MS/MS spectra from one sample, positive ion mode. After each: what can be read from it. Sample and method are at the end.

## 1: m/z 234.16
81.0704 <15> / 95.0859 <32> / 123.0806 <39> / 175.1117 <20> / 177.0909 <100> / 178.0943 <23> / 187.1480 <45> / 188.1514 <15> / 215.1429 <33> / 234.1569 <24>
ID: By mass alone: 123.0806 C8H11O+, 95.0859 C7H11+, 81.0704 C6H9+. tR 190 s.

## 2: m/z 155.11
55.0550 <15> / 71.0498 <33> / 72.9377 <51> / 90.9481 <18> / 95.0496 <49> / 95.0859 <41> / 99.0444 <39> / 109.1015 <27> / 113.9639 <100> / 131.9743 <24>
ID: No confident match or formula. tR 190 s.

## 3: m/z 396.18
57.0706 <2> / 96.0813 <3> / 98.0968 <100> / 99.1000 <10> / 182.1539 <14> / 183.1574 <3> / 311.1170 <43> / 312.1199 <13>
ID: Tentatively CC(C)CC(=O)N1CCCC(COc2cccc3c2C(N)=NS(=O)(=O)N3)C1 (C18H26N4O4S, [M+H]+). The selected precursor is its M+1 isotope peak. tR 192 s.

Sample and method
Sample origin: Euphorbiaceae
Acquired on: Q-Exactive Plus
Preparation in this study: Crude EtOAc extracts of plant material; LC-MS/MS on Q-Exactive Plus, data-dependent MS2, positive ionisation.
Run details: material: plant crude extract; extract: ethyl acetate; method: Q-Exactive Plus, ddMS2, positive mode; setting: New Caledonia
Project: New Caledonian Euphorbiaceae part2
